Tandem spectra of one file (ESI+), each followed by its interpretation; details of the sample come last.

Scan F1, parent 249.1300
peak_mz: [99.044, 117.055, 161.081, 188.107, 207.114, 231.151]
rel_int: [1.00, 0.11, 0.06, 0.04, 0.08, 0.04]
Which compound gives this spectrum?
No annotation. RT 3.8 min.

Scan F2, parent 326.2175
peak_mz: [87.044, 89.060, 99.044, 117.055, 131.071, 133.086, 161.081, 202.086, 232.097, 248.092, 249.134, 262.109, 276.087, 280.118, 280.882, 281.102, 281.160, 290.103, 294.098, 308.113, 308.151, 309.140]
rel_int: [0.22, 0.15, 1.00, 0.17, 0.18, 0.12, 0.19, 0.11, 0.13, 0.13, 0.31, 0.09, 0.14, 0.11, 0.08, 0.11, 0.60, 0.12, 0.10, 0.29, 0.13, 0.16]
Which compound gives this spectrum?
Neutral losses: C2H7N to 281.160. Main product ions: 281.160 C12H25O7+, 249.134 C11H21O6+, 99.044 C5H7O2+. C14H32NO7+; most likely C14H28O7 as [M+NH4]+. No structure assigned. Confidence 0.75. RT 3.8 min.

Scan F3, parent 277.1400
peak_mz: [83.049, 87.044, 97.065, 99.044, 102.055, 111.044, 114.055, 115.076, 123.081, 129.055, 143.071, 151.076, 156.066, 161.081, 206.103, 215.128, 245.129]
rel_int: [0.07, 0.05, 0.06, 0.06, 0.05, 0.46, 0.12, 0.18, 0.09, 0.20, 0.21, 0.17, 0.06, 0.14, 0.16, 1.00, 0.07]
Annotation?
Main product ions: 143.071 C7H11O3+, 129.055 C6H9O3+, 115.076 C6H11O2+, 111.044 C6H7O2+. Tentative composition C11H21N2O6+. Confidence 0.57. RT 3.9 min.

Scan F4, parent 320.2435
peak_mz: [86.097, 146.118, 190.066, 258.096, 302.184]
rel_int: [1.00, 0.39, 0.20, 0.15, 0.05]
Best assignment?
C16H34NO5+; most likely C16H33NO5 as [M+H]+. No structure assigned. A better scan would help confirm this. Confidence 0.74. RT 3.8 min.

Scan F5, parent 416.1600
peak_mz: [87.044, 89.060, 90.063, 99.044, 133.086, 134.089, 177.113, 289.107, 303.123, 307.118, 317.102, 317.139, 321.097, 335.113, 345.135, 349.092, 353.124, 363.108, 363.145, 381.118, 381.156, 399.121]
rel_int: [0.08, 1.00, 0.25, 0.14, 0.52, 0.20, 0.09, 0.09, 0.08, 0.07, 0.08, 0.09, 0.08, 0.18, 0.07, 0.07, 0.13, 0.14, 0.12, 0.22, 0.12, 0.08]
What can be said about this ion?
Low-mass fragments fit 133.086 C6H13O3+, 99.044 C5H7O2+, 89.060 C4H9O2+. Commonly read as 133.086 (polyethylene glycol unit), 89.060 (polyethylene glycol unit), though other structures fit. RT 3.8 min.

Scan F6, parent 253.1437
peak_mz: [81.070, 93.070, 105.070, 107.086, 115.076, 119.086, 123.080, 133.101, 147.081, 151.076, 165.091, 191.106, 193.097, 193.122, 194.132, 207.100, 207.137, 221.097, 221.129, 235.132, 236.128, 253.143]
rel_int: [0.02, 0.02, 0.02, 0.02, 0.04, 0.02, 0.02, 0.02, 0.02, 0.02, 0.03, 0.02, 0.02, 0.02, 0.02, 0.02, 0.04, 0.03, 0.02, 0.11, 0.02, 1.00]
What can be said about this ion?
Neutral losses: H2O to 235.132, CH2O2 to 207.137, C2H4O2 to 193.122, C6H10O4 to 107.086. Low-mass fragments fit 119.086 C9H11+, 115.076 C6H11O2+, 105.070 C8H9+. RT 3.9 min.

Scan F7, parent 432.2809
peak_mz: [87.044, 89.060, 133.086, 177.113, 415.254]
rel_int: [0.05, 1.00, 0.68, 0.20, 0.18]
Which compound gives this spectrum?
Neutral losses: NH3 to 415.254. Main product ions: 177.113 C8H17O4+, 133.086 C6H13O3+, 89.060 C4H9O2+. [M+NH4]+ of C18H38O10, probably Nonaethylene glycol, OCCOCCOCCOCCOCCOCCOCCOCCOCCO. Class: Organooxygen compounds. Confidence 0.88. RT 3.8 min.
Ranked candidates for C18H38O10 [M+NH4]+: 0.88 Nonaethylene glycol, OCCOCCOCCOCCOCCOCCOCCOCCOCCO; 0.12 none of these

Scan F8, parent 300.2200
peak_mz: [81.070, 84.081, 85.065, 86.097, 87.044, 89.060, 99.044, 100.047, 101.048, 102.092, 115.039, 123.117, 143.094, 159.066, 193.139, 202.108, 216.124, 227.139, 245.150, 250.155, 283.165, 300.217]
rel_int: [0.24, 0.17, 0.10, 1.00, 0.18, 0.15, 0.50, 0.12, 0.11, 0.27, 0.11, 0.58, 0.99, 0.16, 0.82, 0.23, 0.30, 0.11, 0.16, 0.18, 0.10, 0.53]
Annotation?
Low-mass fragments fit 123.117 C9H15+, 99.044 C5H7O2+, 86.097 C5H12N+. Commonly read as 86.097 (leucine or isoleucine immonium), though other structures fit. RT 3.8 min.

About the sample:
Source given for the study: environmental samples
Mass spectrometer: Q Exactive
Setting: coral reef, Moorea
Extract: solid-phase extraction (PPL)
Material: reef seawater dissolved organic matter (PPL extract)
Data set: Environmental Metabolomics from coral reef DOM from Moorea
